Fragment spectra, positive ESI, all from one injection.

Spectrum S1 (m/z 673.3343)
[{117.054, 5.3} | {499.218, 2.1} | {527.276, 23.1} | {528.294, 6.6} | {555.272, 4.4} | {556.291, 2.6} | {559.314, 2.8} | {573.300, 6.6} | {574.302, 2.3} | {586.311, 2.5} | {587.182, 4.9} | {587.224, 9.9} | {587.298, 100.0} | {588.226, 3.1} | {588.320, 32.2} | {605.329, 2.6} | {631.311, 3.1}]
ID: Losses from the precursor: C6H10O4 to 527.276. Fragments with one fitting formula: 117.054 C5H9O3+. No formula scored well. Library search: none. RT 1224 s.

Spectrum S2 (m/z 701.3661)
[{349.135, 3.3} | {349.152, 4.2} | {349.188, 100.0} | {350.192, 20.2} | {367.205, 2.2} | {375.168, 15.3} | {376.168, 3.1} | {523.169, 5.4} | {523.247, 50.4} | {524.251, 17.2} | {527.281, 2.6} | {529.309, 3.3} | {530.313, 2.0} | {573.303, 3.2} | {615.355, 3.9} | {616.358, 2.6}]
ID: Ranked ion formulas (unconfirmed): C41H48F3N4O3+, score 0.48. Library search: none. RT 1249 s.

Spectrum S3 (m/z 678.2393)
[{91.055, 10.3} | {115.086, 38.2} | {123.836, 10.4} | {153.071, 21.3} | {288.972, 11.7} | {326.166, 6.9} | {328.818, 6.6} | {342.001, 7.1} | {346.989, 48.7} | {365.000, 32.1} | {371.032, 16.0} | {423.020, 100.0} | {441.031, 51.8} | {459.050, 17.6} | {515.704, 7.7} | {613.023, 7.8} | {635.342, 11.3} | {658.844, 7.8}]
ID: Fragments with one fitting formula: 115.086 C5H11N2O+, 91.055 C7H7+. No formula scored well. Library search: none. RT 1262 s.

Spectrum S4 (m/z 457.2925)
[{69.070, 2.6} | {171.005, 18.3} | {183.134, 2.9} | {189.016, 26.4} "C8H6NaO4+" | {197.114, 4.7} "C9H18NaO3+" | {301.143, 2.5} | {313.105, 9.9} | {315.157, 100.0} "C17H24NaO4+ (C9H18O lost)" | {331.151, 13.8} "C17H24NaO5+ (C9H18 lost)" | {345.135, 4.4} | {457.294, 73.9} "C26H42NaO5+ (precursor)"]
ID: Likely formula C26H42O5 ([M+Na]+, ion C26H42NaO5+). RT 1265 s.

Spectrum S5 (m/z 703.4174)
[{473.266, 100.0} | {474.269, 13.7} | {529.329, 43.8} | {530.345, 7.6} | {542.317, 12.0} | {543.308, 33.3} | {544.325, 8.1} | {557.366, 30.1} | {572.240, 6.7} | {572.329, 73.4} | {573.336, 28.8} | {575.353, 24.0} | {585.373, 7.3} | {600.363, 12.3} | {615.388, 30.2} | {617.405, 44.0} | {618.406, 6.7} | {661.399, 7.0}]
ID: Ranked ion formulas (unconfirmed): C33H64N2NaO10S+, score 0.19. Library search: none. RT 1296 s.

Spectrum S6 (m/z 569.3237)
[{57.070, 14.2} "C4H9+" | {71.085, 23.6} "C5H11+" | {85.101, 19.0} "C6H13+" | {86.877, 4.6} | {89.059, 100.0} | {90.063, 9.6} | {107.071, 11.1} "C4H11O3+" | {128.915, 6.1} | {129.050, 5.1} | {133.086, 43.1} | {177.112, 11.3} | {180.972, 5.9} | {183.019, 5.4} | {183.882, 4.9} | {190.798, 8.8} | {216.844, 5.0} | {298.776, 5.1} | {511.650, 6.0}]
ID: Best ion formula, uncertain: C35H46NaO5+. Another ion of the same compound would help confirm this. RT 1301 s.

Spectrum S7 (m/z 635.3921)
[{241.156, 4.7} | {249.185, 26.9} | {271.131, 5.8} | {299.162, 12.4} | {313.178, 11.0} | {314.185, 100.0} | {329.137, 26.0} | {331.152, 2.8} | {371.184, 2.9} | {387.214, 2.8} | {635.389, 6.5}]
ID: Ranked ion formulas (unconfirmed): C37H56NaO7+, score 0.38. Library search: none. RT 1311 s.

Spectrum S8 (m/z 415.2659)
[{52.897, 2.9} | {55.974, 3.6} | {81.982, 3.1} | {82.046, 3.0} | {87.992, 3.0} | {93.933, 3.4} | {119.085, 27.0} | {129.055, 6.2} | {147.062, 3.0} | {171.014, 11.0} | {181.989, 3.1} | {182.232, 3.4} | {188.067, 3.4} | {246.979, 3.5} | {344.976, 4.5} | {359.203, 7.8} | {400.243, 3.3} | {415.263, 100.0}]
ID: Losses from the precursor: C4H8 to 359.203. Fragments with one fitting formula: 129.055 C6H9O3+, 119.085 C9H11+. No formula scored well. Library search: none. RT 1357 s.

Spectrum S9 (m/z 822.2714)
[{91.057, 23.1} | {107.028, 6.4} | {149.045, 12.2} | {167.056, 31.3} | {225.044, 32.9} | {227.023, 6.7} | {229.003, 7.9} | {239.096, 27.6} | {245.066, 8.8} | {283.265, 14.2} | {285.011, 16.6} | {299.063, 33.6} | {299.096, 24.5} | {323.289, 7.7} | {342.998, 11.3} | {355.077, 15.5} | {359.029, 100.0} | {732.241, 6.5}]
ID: Reads as siloxane background ion. A better scan would help confirm this. RT 1363 s.

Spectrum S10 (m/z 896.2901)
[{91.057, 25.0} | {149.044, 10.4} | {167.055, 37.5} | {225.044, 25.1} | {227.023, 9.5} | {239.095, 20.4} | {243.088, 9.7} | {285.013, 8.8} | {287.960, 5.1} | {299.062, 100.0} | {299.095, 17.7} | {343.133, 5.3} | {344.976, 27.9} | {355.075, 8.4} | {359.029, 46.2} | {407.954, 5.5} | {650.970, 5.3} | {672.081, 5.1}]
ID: Reads as siloxane background ion. RT 1404 s.

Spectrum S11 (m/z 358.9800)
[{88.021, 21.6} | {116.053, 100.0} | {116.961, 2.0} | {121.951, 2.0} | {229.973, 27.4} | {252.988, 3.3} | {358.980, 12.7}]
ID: Probably not a sample metabolite as such: aluminium adduct ion, AlC15H8O7S+. RT 1415 s.

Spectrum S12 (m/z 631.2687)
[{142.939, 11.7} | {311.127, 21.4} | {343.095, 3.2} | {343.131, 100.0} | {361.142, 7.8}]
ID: Ranked ion formulas (unconfirmed): C32H43N2O9S+, score 0.27. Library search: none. RT 1476 s.

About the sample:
Instrument: Q Exactive
Run type: blank
Study: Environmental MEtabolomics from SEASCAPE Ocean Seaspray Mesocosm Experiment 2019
